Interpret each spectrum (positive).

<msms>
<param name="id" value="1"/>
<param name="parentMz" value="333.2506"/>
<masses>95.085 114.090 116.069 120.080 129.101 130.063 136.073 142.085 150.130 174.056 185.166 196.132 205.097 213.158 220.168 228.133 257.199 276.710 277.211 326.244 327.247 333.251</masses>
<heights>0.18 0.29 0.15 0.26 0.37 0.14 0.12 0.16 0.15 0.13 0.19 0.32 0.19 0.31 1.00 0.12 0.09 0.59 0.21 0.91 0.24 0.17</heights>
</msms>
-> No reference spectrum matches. No formula scored well. Fragments with one fitting formula: 116.069 C5H10NO2+. Eluted at 5.7 min.

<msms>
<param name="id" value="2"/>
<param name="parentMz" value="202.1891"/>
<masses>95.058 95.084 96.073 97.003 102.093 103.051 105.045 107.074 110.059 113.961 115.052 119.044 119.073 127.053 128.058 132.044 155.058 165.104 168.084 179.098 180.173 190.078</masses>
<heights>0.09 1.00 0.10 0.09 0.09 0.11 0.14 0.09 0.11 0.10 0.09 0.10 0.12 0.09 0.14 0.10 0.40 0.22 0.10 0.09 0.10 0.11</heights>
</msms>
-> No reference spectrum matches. No formula scored well. Eluted at 5.7 min.

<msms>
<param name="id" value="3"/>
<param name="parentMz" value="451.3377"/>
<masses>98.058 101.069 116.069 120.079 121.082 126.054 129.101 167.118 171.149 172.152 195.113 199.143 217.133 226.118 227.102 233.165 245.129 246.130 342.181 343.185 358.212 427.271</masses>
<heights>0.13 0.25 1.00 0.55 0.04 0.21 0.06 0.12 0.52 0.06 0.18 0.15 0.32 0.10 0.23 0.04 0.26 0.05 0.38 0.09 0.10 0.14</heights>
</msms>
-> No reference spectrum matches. No formula scored well. Fragments with one fitting formula: 167.118 C9H15N2O+, 116.069 C5H10NO2+, 101.069 C4H9N2O+. Eluted at 5.7 min.

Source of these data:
Organism: Xenorhabdus
Acquired on: impact
Preparation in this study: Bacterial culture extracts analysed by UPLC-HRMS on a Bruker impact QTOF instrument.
Data set: Xenorhabdus Photorhabdus GoetheUni
